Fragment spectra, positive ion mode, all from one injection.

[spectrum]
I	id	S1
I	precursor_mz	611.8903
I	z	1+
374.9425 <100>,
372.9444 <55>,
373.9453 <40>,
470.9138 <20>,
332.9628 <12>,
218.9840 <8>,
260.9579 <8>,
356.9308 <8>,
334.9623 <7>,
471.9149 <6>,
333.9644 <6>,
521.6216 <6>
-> Likely inorganic or metal-containing ion. Confidence 0.80. It comes off at 1.5 min.

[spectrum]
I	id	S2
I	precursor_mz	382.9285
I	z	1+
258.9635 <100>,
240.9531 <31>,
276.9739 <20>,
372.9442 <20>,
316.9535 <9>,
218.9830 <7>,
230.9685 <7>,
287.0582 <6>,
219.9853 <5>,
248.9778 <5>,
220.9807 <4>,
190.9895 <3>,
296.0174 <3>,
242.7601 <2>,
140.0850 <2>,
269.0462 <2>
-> Likely inorganic or metal-containing ion. Confidence 0.80. It comes off at 1.5 min.

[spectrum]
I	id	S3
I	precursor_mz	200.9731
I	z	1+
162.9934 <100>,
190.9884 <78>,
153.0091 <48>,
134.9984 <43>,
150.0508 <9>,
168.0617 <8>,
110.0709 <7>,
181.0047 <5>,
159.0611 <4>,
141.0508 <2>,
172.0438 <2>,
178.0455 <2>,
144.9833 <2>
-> Probably not a sample metabolite as such: calcium adduct ion, CaC8H3NO3+. Confidence 0.88. It comes off at 1.5 min.

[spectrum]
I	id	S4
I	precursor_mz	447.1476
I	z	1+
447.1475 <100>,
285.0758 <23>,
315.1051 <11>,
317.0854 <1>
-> Ion formula C17H28NaO12+; adduct and structure open. This ion alone may not settle the call. It comes off at 1.9 min.

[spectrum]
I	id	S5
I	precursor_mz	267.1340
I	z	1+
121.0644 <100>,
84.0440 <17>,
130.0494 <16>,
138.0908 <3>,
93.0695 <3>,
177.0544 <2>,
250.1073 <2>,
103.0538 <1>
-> Tentatively gamma-glutamyltyramine, NC(CCC(=O)NCCc1ccc(O)cc1)C(=O)O or a related isomer (C13H18N2O4, [M+H]+). Likely class: Carboxylic acids and derivatives. Confidence 0.53. It comes off at 1.9 min.
Annotated peaks: 84.0440: C4H6NO+; 121.0644: C8H9O+; 130.0494: C5H8NO3+
Chance of each structure for C13H18N2O4 [M+H]+: gamma-glutamyltyramine, NC(CCC(=O)NCCc1ccc(O)cc1)C(=O)O: 0.41; NC(=O)CCC(NCCc1ccc(O)cc1)C(=O)O: 0.03; none of these: 0.56

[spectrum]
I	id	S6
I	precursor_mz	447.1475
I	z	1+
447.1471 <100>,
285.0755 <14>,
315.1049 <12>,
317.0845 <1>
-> Ion formula C17H28NaO12+; adduct and structure open. This ion alone may not settle the call. It comes off at 2.0 min.

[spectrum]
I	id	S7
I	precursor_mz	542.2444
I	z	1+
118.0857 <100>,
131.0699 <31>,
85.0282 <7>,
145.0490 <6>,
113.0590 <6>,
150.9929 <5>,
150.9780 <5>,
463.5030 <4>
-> Tentative composition C22H40NO14+. Confidence 0.53. It comes off at 2.0 min.
Annotated peaks: 85.0282: C4H5O2+; 113.0590: C6H9O2+; 118.0857: C5H12NO2+; 131.0699: C6H11O3+; 145.0490: C6H9O4+

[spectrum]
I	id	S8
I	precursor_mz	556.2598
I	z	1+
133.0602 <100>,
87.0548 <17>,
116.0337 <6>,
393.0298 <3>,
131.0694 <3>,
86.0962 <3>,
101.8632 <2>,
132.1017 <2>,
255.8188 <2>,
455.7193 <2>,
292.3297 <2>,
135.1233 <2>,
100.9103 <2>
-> Tentative composition C23H42NO14+. A better scan would help confirm this. Much of the strong signal is not assigned to this ion. It comes off at 2.0 min.

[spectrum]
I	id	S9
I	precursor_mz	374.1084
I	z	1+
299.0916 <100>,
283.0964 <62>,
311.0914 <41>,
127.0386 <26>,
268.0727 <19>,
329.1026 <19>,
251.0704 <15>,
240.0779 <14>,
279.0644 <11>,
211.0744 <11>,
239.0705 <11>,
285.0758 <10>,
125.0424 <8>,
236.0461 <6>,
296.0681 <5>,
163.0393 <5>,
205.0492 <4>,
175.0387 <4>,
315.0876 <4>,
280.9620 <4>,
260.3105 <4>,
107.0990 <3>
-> Ion formula C15H20NO10+; adduct and structure open. A better scan would help confirm this. Much of the strong signal is not assigned to this ion. It comes off at 2.0 min.

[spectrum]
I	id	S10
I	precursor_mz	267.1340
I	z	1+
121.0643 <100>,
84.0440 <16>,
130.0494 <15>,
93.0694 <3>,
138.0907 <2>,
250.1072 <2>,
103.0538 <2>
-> Tentatively gamma-glutamyltyramine, NC(CCC(=O)NCCc1ccc(O)cc1)C(=O)O or a related isomer (C13H18N2O4, [M+H]+). Likely class: Carboxylic acids and derivatives. Confidence 0.52. It comes off at 2.0 min.
Annotated peaks: 84.0440: C4H6NO+; 121.0643: C8H9O+; 130.0494: C5H8NO3+
Chance of each structure for C13H18N2O4 [M+H]+: gamma-glutamyltyramine, NC(CCC(=O)NCCc1ccc(O)cc1)C(=O)O: 0.42; none of these: 0.58

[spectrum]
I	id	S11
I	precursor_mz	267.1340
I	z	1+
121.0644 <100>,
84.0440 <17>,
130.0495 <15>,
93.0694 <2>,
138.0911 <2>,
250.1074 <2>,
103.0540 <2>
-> Tentatively gamma-glutamyltyramine, NC(CCC(=O)NCCc1ccc(O)cc1)C(=O)O or a related isomer (C13H18N2O4, [M+H]+). Likely class: Carboxylic acids and derivatives. Confidence 0.52. It comes off at 2.1 min.
Annotated peaks: 84.0440: C4H6NO+; 121.0644: C8H9O+; 130.0495: C5H8NO3+
Chance of each structure for C13H18N2O4 [M+H]+: gamma-glutamyltyramine, NC(CCC(=O)NCCc1ccc(O)cc1)C(=O)O: 0.42; none of these: 0.58

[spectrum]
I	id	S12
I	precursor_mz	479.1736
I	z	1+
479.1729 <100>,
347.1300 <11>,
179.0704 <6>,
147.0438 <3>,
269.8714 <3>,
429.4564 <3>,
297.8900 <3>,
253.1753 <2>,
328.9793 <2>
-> Likely formula C18H32O13 ([M+Na]+, ion C18H32NaO13+). A better scan would help confirm this. Confidence 0.91. It comes off at 2.1 min.
Annotated peaks: 147.0438: C9H7O2+; 179.0704: C10H11O3+; 347.1300: C13H24NaO9+; 479.1729: precursor

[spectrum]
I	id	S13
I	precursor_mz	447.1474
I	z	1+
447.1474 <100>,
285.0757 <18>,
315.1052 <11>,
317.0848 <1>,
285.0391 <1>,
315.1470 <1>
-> Ion formula C17H28NaO12+; adduct and structure open. This ion alone may not settle the call. It comes off at 2.1 min.

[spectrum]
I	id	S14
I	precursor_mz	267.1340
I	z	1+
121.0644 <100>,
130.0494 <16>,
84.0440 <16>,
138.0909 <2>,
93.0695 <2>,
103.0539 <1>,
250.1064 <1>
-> Tentatively gamma-glutamyltyramine, NC(CCC(=O)NCCc1ccc(O)cc1)C(=O)O or a related isomer (C13H18N2O4, [M+H]+). Confidence 0.52. It comes off at 2.2 min.
Annotated peaks: 84.0440: C4H6NO+; 121.0644: C8H9O+; 130.0494: C5H8NO3+
Chance of each structure for C13H18N2O4 [M+H]+: gamma-glutamyltyramine, NC(CCC(=O)NCCc1ccc(O)cc1)C(=O)O: 0.42; none of these: 0.58

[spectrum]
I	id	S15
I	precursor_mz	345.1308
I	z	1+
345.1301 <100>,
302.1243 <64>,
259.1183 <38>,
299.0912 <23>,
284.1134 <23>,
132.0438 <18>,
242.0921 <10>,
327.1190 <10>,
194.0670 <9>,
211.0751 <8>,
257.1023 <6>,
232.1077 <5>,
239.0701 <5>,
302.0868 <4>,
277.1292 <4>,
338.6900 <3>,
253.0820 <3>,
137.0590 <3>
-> Probably not a sample metabolite as such: calcium adduct ion, CaC11H26N2O6Na+. Confidence 0.56. It comes off at 2.2 min.

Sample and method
Organism or sample type: Sorghum bicolor
Mass spectrometer: Orbitrap Fusion
Sample metadata: material: root; strain: accession PI29; method: HSS T3 reversed-phase LC, positive ESI, Orbitrap Fusion
Project: Sorghum Root Metabolomics
